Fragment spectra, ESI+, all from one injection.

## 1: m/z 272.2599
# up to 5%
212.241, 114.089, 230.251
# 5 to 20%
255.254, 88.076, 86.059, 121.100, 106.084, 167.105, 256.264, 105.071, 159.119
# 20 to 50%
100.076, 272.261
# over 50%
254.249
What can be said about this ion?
Ion C16H34NO2+, likely [M+H]+ of C16H33NO2; structure open. (p = 0.78). Retention 323 s.
Structure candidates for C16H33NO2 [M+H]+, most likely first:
- 11% CCCCCCCCCCCCN1CCOC(O)C1 (in silico)
- 89% not listed
Peaks:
- 254.249 C16H32NO+ loss of H2O
- 121.100 C9H13+ loss of C7H21NO2
- 105.071 C8H9+ loss of C8H25NO2
- 100.076 C5H10NO+ loss of C11H24O
- 88.076 C4H10NO+ loss of C12H24O
- 86.059 C4H8NO+ loss of C12H26O

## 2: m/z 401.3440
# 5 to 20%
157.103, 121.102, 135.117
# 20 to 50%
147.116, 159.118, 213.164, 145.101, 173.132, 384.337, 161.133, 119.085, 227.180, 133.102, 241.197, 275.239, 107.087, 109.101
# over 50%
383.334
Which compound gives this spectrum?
Likely 5beta-cholestane-3alpha,7alpha,12alpha,26-tetrol, CC(CO)CCCC(C)C1CCC2C3C(O)CC4CC(O)CCC4(C)C3CC(O)C12C or a close isomer (C27H48O4, [M+H-2H2O]+). Class: Steroids and steroid derivatives. (p = 0.77). Retention 330 s.
Structure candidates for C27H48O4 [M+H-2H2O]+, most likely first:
- 18% 5beta-cholestane-3alpha,7alpha,12alpha,26-tetrol, CC(CO)CCCC(C)C1CCC2C3C(O)CC4CC(O)CCC4(C)C3CC(O)C12C
- 82% not listed
Peaks:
- 383.334 C27H43O+ loss of H2O
- 227.180 C17H23+ loss of C10H22O2
- 213.164 C16H21+ loss of C11H24O2
- 173.132 C13H17+
- 161.133 C12H17+
- 159.118 C12H15+
- 147.116 C11H15+
- 145.101 C11H13+
- 135.117 C10H15+
- 133.102 C10H13+
- 121.102 C9H13+
- 119.085 C9H11+
- 109.101 C8H13+

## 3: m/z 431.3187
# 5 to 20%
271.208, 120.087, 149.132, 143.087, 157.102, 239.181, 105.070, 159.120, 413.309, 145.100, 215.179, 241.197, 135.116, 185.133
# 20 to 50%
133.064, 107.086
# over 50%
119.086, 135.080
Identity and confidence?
Ion C27H43O4+, likely [M+H]+ of C27H42O4; structure open. A better scan would help confirm this. (p = 0.71). Retention 347 s.
Peaks:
- 241.197 C18H25+ loss of C9H18O4
- 239.181 C18H23+ loss of C9H20O4
- 215.179 C16H23+
- 185.133 C14H17+
- 157.102 C12H13+
- 149.132 C11H17+
- 145.100 C11H13+
- 143.087 C11H11+
- 135.116 C10H15+
- 135.080 C9H11O+
- 133.064 C9H9O+
- 119.086 C9H11+
- 107.086 C8H11+
- 105.070 C8H9+

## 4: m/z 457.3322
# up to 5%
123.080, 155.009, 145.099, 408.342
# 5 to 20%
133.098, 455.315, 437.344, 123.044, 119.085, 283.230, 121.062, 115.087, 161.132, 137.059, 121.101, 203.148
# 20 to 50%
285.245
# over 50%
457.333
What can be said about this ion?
Composition C29H45O4+; not identified further. A better scan would help confirm this. Retention 354 s.

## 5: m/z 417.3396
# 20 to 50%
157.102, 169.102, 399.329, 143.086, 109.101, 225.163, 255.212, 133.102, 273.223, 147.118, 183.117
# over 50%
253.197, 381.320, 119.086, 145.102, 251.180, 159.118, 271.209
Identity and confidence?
Composition C27H45O3+; not identified further. Class: Steroids and steroid derivatives. (p = 1.00). Retention 354 s.
Peaks:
- 273.223 C19H29O+ loss of C8H16O2
- 255.212 C19H27+ loss of C8H18O3
- 225.163 C17H21+ loss of C10H24O3
- 183.117 C14H15+
- 169.102 C13H13+
- 159.118 C12H15+
- 157.102 C12H13+
- 145.102 C11H13+
- 143.086 C11H11+
- 133.102 C10H13+
- 119.086 C9H11+
- 109.101 C8H13+

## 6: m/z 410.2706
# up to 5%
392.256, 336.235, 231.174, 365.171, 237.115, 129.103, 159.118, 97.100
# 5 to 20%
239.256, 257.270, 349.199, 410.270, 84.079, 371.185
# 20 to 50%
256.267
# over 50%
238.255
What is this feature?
Composition C19H41NO6P+; not identified further. Retention 362 s.

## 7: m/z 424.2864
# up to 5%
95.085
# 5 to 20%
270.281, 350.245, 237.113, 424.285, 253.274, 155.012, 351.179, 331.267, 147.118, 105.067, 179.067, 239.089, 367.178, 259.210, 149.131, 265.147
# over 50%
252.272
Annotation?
Best ion formula, uncertain: C20H43NO6P+. A better scan would help confirm this. Much of the strong signal is not assigned to this ion. Retention 377 s.

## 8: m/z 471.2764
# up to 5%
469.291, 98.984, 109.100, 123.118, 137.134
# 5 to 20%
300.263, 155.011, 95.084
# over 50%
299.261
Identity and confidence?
Composition C21H44O9P+; not identified further. Retention 377 s.

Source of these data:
Organism or sample type: Ceratotherium simum simum
Instrument: maXis
Preparation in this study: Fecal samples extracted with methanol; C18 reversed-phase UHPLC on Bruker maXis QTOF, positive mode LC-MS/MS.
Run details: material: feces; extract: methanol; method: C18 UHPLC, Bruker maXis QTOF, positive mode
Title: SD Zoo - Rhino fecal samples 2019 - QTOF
Tags: rhino, transition, fecal metabolome
MassIVE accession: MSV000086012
